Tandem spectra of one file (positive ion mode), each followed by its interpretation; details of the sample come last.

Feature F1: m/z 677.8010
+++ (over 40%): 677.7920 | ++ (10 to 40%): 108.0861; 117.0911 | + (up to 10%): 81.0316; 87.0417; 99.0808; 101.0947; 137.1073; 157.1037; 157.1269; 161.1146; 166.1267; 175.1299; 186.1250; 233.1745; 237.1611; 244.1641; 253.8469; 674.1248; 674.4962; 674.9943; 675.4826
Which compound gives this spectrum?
By mass alone: 137.1073 C8H13N2+, 117.0911 C6H13O2+, 99.0808 C6H11O+. Formula: undetermined. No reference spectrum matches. Elutes at 549 s.

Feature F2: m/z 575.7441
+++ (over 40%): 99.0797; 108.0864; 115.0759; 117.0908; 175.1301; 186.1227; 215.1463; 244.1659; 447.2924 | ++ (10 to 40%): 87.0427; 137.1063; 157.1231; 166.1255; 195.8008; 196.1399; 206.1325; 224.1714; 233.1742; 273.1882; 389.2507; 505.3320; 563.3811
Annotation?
By mass alone: 137.1063 C8H13N2+, 117.0908 C6H13O2+. Formula: undetermined. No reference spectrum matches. Elutes at 529 s.

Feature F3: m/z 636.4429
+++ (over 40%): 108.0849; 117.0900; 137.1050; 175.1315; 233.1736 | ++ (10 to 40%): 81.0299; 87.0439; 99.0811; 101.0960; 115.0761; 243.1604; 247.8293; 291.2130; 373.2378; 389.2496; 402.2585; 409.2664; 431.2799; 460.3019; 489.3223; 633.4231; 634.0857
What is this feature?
By mass alone: 101.0960 C6H13O+, 87.0439 C4H7O2+. Formula: undetermined. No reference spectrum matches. Elutes at 544 s.

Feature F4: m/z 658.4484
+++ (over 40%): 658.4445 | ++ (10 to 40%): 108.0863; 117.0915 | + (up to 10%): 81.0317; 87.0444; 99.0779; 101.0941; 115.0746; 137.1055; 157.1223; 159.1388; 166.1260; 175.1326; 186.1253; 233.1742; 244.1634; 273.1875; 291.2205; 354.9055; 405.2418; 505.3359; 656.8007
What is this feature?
By mass alone: 157.1223 C9H17O2+, 87.0444 C4H7O2+. Formula: undetermined. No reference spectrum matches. Elutes at 541 s.

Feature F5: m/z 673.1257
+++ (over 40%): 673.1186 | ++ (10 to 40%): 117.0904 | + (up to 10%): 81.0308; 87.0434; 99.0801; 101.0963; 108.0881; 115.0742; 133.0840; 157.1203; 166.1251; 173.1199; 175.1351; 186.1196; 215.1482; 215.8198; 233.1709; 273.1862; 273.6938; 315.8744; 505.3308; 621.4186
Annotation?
By mass alone: 101.0963 C6H13O+, 99.0801 C6H11O+, 87.0434 C4H7O2+. Formula: undetermined. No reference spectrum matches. Elutes at 537 s.

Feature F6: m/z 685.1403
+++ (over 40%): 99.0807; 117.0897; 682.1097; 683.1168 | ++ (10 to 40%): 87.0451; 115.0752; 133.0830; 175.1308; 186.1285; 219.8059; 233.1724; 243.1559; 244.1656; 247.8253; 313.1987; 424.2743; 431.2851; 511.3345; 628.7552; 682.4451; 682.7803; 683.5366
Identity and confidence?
By mass alone: 115.0752 C6H11O2+, 99.0807 C6H11O+. Formula: undetermined. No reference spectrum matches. Elutes at 547 s.

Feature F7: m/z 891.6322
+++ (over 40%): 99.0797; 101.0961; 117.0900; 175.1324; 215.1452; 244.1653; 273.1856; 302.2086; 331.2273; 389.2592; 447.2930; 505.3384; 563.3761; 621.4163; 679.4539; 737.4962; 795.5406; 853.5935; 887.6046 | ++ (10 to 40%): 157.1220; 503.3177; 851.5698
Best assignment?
By mass alone: 157.1220 C9H17O2+, 101.0961 C6H13O+. Formula: undetermined. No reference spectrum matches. Elutes at 537 s.

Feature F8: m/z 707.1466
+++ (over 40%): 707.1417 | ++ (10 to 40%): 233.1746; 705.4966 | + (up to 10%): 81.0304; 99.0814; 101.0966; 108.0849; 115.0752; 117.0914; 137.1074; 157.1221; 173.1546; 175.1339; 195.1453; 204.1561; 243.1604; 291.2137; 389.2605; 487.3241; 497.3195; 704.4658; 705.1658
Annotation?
By mass alone: 157.1221 C9H17O2+, 137.1074 C8H13N2+, 117.0914 C6H13O2+, 115.0752 C6H11O2+. Formula: undetermined. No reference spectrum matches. Elutes at 545 s.

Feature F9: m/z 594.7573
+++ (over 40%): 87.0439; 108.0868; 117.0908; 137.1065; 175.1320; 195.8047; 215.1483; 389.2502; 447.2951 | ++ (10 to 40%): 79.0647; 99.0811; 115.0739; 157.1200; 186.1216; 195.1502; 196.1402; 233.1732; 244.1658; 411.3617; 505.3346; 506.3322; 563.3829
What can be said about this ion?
By mass alone: 137.1065 C8H13N2+, 117.0908 C6H13O2+, 87.0439 C4H7O2+. Formula: undetermined. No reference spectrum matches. Elutes at 540 s.

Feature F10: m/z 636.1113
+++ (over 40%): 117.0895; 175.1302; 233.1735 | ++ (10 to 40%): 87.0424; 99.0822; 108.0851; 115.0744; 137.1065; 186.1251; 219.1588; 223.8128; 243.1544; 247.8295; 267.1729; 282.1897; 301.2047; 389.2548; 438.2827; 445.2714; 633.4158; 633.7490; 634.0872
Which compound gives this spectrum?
By mass alone: 137.1065 C8H13N2+. Formula: undetermined. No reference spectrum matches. Elutes at 543 s.

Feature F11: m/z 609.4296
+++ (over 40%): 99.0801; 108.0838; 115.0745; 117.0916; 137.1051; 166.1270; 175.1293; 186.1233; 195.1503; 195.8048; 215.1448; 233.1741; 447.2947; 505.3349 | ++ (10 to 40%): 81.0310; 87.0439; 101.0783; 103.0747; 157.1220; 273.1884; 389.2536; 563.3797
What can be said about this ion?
By mass alone: 157.1220 C9H17O2+, 99.0801 C6H11O+, 87.0439 C4H7O2+. Formula: undetermined. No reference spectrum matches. Elutes at 535 s.

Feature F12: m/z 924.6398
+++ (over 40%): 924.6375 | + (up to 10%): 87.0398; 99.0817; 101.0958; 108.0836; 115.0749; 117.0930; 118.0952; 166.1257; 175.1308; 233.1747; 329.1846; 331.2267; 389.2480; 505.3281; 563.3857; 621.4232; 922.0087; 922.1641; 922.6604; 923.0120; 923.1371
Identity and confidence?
By mass alone: 115.0749 C6H11O2+, 101.0958 C6H13O+. Formula: undetermined. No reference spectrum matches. Elutes at 532 s.

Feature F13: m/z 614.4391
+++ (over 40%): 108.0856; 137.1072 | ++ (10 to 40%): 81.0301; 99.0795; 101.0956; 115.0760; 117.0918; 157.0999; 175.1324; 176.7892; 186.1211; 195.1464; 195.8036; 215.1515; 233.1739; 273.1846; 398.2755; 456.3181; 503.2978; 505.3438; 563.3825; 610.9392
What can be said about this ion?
By mass alone: 137.1072 C8H13N2+, 101.0956 C6H13O+. Formula: undetermined. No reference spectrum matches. Elutes at 547 s.

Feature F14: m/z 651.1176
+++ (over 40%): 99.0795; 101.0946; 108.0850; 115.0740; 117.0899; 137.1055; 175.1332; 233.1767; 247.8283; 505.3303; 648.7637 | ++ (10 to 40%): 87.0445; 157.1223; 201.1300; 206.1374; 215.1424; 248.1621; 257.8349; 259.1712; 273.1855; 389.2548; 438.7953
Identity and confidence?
By mass alone: 157.1223 C9H17O2+, 87.0445 C4H7O2+. Formula: undetermined. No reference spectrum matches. Elutes at 542 s.

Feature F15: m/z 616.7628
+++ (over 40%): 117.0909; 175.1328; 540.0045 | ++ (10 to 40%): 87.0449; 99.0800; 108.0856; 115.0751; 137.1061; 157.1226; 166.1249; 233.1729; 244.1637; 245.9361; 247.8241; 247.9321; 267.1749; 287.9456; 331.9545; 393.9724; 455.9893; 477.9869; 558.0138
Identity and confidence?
Reads as inorganic or metal-containing ion. A better scan would help confirm this. Confidence 0.78. Elutes at 533 s.

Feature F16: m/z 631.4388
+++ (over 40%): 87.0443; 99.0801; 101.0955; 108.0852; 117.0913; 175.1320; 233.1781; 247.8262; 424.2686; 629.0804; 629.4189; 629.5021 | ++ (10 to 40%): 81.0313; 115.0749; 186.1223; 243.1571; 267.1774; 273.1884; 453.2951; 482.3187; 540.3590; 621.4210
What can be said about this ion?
By mass alone: 117.0913 C6H13O2+, 115.0749 C6H11O2+, 99.0801 C6H11O+, 87.0443 C4H7O2+. Formula: undetermined. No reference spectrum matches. Elutes at 530 s.

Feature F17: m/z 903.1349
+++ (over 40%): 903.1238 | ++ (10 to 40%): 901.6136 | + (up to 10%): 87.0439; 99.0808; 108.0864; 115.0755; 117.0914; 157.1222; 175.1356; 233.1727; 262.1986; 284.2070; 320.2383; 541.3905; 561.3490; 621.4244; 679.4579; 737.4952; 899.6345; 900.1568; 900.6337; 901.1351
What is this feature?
By mass alone: 157.1222 C9H17O2+, 117.0914 C6H13O2+, 115.0755 C6H11O2+, 99.0808 C6H11O+, 87.0439 C4H7O2+. Formula: undetermined. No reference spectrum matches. Elutes at 536 s.

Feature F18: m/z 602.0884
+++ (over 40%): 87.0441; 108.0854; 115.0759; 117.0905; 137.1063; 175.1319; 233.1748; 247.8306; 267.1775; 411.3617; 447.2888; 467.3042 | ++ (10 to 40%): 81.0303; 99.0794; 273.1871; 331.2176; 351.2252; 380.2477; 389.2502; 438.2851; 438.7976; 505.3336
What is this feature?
By mass alone: 137.1063 C8H13N2+, 117.0905 C6H13O2+, 87.0441 C4H7O2+. Formula: undetermined. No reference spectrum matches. Elutes at 538 s.

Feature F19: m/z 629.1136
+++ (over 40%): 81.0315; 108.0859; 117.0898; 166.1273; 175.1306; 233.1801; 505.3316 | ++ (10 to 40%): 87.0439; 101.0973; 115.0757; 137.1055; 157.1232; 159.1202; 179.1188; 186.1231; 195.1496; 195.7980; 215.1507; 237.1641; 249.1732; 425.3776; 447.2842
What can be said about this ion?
By mass alone: 115.0757 C6H11O2+, 87.0439 C4H7O2+. Formula: undetermined. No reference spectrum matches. Elutes at 543 s.

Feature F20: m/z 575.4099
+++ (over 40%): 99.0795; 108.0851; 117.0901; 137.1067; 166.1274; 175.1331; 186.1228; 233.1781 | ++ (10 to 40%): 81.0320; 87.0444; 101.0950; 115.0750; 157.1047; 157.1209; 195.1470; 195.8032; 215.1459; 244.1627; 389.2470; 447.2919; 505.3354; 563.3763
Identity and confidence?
By mass alone: 137.1067 C8H13N2+, 115.0750 C6H11O2+, 87.0444 C4H7O2+. Formula: undetermined. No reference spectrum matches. Elutes at 530 s.

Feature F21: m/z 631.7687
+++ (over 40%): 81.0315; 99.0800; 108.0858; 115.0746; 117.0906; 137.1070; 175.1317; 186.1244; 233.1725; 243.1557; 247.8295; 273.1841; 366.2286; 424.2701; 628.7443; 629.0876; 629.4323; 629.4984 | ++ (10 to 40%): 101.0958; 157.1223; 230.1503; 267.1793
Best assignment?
By mass alone: 157.1223 C9H17O2+, 137.1070 C8H13N2+, 117.0906 C6H13O2+, 101.0958 C6H13O+, 99.0800 C6H11O+. Formula: undetermined. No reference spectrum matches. Elutes at 532 s.

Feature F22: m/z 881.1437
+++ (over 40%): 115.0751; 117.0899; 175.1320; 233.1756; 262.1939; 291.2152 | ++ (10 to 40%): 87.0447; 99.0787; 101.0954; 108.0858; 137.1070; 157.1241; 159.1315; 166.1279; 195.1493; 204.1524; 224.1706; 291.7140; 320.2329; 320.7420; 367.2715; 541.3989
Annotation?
By mass alone: 137.1070 C8H13N2+, 115.0751 C6H11O2+. Formula: undetermined. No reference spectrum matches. Elutes at 542 s.
